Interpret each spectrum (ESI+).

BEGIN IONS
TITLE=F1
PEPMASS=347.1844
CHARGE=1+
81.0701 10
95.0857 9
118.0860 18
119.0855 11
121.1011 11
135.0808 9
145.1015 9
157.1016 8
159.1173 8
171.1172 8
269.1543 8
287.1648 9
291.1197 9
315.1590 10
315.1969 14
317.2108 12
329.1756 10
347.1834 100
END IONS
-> Mass differences fit CH4O to 315.1590. Fragments with one fitting formula: 121.1011 C9H13+, 119.0855 C9H11+, 118.0860 C5H12NO2+. Elutes at 9.6 min.

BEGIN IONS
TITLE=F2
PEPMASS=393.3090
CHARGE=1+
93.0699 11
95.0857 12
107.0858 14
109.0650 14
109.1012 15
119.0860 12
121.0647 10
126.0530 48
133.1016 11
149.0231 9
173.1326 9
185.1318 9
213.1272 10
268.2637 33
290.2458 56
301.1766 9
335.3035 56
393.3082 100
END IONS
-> Peaks explained: 335.3035 C19H40N2NaO+, 290.2458 C17H33NNaO+. Tentatively Myristamidopropyl betaine, CCCCCCCCCCCCCC(=O)NCCC[N+](C)(C)CC(=O)[O-] or a related isomer (C21H42N2O3, [M+Na]+). Likely class: Carboxylic acids and derivatives. Elutes at 9.7 min.
Chance of each structure for C21H42N2O3 [M+Na]+: Myristamidopropyl betaine, CCCCCCCCCCCCCC(=O)NCCC[N+](C)(C)CC(=O)[O-]: 0.63 | other: 0.37

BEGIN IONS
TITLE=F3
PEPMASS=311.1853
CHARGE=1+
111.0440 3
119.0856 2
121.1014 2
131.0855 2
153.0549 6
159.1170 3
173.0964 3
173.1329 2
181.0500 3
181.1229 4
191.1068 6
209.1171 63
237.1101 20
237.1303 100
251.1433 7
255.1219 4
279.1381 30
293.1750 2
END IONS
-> Ion formula probably C17H27O5+. A better scan would help confirm this. Some main peaks are unassigned, so the spectrum may be mixed. Elutes at 9.7 min.

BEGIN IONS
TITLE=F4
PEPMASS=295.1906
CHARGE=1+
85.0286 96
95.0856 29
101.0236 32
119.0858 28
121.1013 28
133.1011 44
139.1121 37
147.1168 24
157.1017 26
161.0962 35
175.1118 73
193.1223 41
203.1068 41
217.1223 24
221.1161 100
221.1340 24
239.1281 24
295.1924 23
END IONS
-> Peaks explained: 175.1118 C12H15O+, 133.1011 C10H13+, 85.0286 C4H5O2+. Likely formula C17H26O4 ([M+H]+, ion C17H27O4+). Elutes at 9.7 min.

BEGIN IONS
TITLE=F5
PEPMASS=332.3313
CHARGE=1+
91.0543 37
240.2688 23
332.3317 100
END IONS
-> Peaks explained: 240.2688 C16H34N+, 91.0543 C7H7+. Benzyl-dimethyl-tetradecylammonium, CCCCCCCCCCCCCC[N+](C)(C)Cc1ccccc1 or a close isomer (C23H42N, [M]+). Likely class: Benzene and substituted derivatives. Elutes at 9.8 min.
Chance of each structure for C23H42N [M]+: Benzyl-dimethyl-tetradecylammonium, CCCCCCCCCCCCCC[N+](C)(C)Cc1ccccc1: 0.97 | other: 0.03

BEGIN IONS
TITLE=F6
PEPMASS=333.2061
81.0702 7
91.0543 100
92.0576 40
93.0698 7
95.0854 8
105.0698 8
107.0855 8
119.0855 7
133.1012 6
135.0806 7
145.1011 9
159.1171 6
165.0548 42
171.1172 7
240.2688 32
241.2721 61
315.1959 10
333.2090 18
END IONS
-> Peaks explained: 315.1959 C20H27O3+, 165.0548 C9H9O3+, 145.1011 C11H13+, 107.0855 C8H11+, 105.0698 C8H9+, 91.0543 C7H7+. Likely formula C20H28O4 ([M+H]+, ion C20H29O4+). Elutes at 9.8 min.

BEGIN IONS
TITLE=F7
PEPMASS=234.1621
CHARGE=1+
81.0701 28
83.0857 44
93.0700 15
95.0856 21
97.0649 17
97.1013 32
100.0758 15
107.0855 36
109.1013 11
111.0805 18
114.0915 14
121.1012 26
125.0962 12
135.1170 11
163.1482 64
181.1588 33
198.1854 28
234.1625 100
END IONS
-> Fragments: 107.0855 C8H11+, 97.1013 C7H13+, 83.0857 C6H11+, 81.0701 C6H9+. Ion formula probably C12H25ClNO+. Elutes at 9.8 min.

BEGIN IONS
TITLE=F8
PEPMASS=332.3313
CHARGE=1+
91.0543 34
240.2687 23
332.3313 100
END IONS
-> Fragments: 240.2687 C16H34N+, 91.0543 C7H7+. Benzyl-dimethyl-tetradecylammonium, CCCCCCCCCCCCCC[N+](C)(C)Cc1ccccc1 or a close isomer (C23H42N, [M]+). Likely class: Benzene and substituted derivatives. Elutes at 9.9 min.
Chance of each structure for C23H42N [M]+: Benzyl-dimethyl-tetradecylammonium, CCCCCCCCCCCCCC[N+](C)(C)Cc1ccccc1: 0.97 | other: 0.03

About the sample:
Source given for the study: environmental samples
Mass spectrometer: Q Exactive
Material: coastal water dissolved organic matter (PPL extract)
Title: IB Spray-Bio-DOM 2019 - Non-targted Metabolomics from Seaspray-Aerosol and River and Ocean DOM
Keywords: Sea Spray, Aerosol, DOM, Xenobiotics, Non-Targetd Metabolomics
